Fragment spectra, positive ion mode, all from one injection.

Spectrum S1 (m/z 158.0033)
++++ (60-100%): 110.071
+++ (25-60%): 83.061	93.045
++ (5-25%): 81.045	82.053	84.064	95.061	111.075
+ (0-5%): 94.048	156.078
No annotation. Eluted at 0.4 min.

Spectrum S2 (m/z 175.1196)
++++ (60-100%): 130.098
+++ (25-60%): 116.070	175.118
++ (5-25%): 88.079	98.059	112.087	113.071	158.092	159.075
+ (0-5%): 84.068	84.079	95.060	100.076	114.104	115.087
Precursor loses NH3 to 158.092, CH3NO to 130.098. Fragment formulas: 158.092 C6H12N3O2+, 130.098 C5H12N3O+, 113.071 C5H9N2O+, 112.087 C5H10N3+, 100.076 C5H10NO+, 95.060 C5H7N2+. [M+H]+ of C6H14N4O2, probably Arginine, NC(N)=NCCCC(N)C(=O)O. Class: Carboxylic acids and derivatives. Eluted at 0.4 min.
Ranked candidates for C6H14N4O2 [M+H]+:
89% Arginine, NC(N)=NCCCC(N)C(=O)O
11% other

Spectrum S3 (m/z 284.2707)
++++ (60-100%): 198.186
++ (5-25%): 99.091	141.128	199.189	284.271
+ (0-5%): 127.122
[M+H]+ of C16H33N3O, probably N-(3-piperazin-1-ylpropyl)nonanamide, CCCCCCCCC(=O)NCCCN1CCNCC1. Class: Diazinanes. Eluted at 4.8 min.
Ranked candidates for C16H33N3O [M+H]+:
73% N-(3-piperazin-1-ylpropyl)nonanamide, CCCCCCCCC(=O)NCCCN1CCNCC1
27% other

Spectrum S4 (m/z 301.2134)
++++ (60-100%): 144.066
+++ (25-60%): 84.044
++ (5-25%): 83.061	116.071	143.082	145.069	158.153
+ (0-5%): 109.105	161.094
[M+H]+ of C15H28N2O4, probably methyl (2S)-5-amino-2-(nonanoylamino)-5-oxopentanoate, CCCCCCCCC(=O)NC(CCC(N)=O)C(=O)OC. Class: Carboxylic acids and derivatives. Eluted at 5.4 min.
Ranked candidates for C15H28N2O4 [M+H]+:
76% methyl (2S)-5-amino-2-(nonanoylamino)-5-oxopentanoate, CCCCCCCCC(=O)NC(CCC(N)=O)C(=O)OC
24% other

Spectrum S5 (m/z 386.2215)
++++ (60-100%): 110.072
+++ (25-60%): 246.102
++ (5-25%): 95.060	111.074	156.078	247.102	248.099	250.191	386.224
By mass alone: 110.072 C5H8N3+, 95.060 C5H7N2+. Commonly read as 110.072 (histidine immonium), though other structures fit. Eluted at 5.4 min.

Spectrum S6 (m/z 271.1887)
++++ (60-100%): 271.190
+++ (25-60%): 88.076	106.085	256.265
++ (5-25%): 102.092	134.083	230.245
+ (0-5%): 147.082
Not annotated. Eluted at 5.6 min.

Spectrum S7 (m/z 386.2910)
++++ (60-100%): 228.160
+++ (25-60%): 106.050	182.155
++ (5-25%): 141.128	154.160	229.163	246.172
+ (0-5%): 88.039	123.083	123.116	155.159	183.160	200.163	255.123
Fragments: 228.160 C12H22NO3+, 182.155 C11H20NO+, 154.160 C10H20N+, 106.050 C3H8NO3+. Likely N-Palmitoyl glutamic acid, CCCCCCCCCCCCCCCC(=O)NC(CCC(=O)O)C(=O)O or a close isomer (C21H39NO5, [M+H]+). Eluted at 7.9 min.

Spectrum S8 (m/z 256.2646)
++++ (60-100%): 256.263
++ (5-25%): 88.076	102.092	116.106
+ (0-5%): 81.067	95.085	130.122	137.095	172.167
[M+H]+ of C16H33NO; a weak lead is amylamine-C11:0, CCCCCCCCCCC(=O)NCCCCC or something close to it. Class: Fatty Acyls. A better scan would help confirm this. Eluted at 8.4 min.

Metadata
Instrument: maXis
Study design: Crude synthetic mixtures of N-acyl amides, made with fatty acids of different chain lengths and unsaturation, were analysed by LC-MS/MS. The spectra serve as reference standards for reverse metabolomics searches of public datasets. There is no biological comparison.
Run type: standard
Material: synthetic N-acyl amide mixture from C9:0 fatty acid
Method: LC-MS/MS positive mode, maXis Q-ToF
Title: Synthetic mixtures of acyl amides
MassIVE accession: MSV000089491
